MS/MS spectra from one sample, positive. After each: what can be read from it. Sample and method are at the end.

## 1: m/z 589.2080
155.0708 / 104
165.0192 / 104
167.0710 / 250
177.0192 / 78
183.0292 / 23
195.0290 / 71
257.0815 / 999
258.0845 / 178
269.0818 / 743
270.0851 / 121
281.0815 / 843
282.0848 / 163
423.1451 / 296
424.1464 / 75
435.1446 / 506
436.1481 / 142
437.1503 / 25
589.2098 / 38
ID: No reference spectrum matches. Formula: undetermined. tR 7.7 min.

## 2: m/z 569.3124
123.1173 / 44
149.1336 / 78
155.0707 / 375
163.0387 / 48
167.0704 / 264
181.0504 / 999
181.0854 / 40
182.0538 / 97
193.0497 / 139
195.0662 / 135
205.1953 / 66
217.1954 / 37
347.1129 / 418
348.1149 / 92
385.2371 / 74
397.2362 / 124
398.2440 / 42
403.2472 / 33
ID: Best ion formula, uncertain: C33H45O8+. tR 7.7 min.
Annotated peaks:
- 123.1173: C9H15+
- 149.1336: C11H17+
- 163.0387: C9H7O3+
- 181.0504: C9H9O4+
- 193.0497: C10H9O4+
- 195.0662: C10H11O4+
- 205.1953: C15H25+
- 347.1129: C18H19O7+
- 385.2371: C24H33O4+
- 397.2362: C25H33O4+

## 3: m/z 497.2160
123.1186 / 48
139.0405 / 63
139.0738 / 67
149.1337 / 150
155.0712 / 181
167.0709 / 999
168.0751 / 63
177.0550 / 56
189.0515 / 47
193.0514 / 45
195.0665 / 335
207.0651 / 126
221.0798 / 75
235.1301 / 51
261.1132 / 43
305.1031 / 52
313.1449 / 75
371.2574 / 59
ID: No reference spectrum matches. Formula: undetermined. Low-mass fragments fit 149.1337 C11H17+. tR 7.7 min.

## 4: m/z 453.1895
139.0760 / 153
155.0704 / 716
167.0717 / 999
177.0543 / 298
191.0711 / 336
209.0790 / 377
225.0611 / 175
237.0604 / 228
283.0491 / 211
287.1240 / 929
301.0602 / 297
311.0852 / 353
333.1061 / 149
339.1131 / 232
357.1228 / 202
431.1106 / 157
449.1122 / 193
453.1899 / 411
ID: Best ion formula, uncertain: C24H30NaO7+. Another ion of the same compound would help confirm this. tR 7.8 min.

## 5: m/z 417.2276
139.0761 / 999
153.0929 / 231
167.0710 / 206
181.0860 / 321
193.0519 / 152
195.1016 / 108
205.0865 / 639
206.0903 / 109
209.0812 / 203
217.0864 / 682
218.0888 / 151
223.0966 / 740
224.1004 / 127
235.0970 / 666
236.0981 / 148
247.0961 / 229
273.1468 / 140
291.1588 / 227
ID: Best ion formula, uncertain: C24H33O6+. tR 7.8 min.
Annotated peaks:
- 139.0761: C8H11O2+
- 181.0860: C10H13O3+
- 195.1016: C11H15O3+
- 205.0865: C12H13O3+
- 209.0812: C11H13O4+
- 217.0864: C13H13O3+
- 223.0966: C12H15O4+
- 235.0970: C13H15O4+
- 247.0961: C14H15O4+
- 291.1588: C17H23O4+

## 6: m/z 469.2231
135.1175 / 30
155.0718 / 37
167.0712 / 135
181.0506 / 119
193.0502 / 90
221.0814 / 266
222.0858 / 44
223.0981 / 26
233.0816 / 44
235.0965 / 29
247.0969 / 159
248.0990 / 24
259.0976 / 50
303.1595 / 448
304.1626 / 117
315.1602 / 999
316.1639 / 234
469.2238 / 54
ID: C27H33O7+; most likely C27H32O7 as [M+H]+. No structure assigned. tR 7.8 min.
Annotated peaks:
- 181.0506: C9H9O4+
- 193.0502: C10H9O4+
- 221.0814: C12H13O4+
- 233.0816: C13H13O4+
- 247.0969: C14H15O4+
- 259.0976: C15H15O4+
- 303.1595: C18H23O4+
- 315.1602: C19H23O4+
- 469.2238: C27H33O7+ (precursor)
Ranked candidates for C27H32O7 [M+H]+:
- C=C(CCC=C(C)C)C1Cc2c(O)c(C(C)=O)c(O)c(Cc3c(O)c(C)c(CC)oc3=O)c2O1, p=0.21
- not listed, p=0.79

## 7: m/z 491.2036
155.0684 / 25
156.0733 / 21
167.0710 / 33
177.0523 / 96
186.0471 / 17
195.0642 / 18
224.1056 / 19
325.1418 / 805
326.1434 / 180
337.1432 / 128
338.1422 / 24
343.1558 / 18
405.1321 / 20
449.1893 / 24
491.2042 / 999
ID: C27H32NaO7+; most likely C27H32O7 as [M+Na]+. No structure assigned. Another ion of the same compound would help confirm this. tR 7.9 min.
Annotated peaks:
- 177.0523: C8H10NaO3+
- 325.1418: C18H22NaO4+
- 491.2042: C27H32NaO7+ (precursor)

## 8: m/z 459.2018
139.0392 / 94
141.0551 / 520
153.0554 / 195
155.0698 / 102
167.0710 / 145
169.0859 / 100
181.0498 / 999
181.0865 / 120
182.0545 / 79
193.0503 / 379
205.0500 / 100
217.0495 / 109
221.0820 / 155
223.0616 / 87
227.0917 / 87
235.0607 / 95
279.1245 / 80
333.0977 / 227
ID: C25H31O8+; most likely C25H30O8 as [M+H]+. No structure assigned. This scan alone may not settle the call. tR 7.9 min.
Annotated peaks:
- 139.0392: C7H7O3+
- 141.0551: C7H9O3+
- 153.0554: C8H9O3+
- 169.0859: C9H13O3+
- 181.0498: C9H9O4+
- 181.0865: C10H13O3+
- 193.0503: C10H9O4+
- 205.0500: C11H9O4+
- 217.0495: C12H9O4+
- 221.0820: C12H13O4+
- 223.0616: C11H11O5+
- 227.0917: C11H15O5+
- 235.0607: C12H11O5+
- 279.1245: C15H19O5+
- 333.0977: C17H17O7+

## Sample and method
Source given for the study: food metagenome
Mass spectrometer: maXis
Food type: Curry_plant
Method: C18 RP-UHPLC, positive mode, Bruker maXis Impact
Setting: food
Material: curry plant
Extract: ethanol
Dataset: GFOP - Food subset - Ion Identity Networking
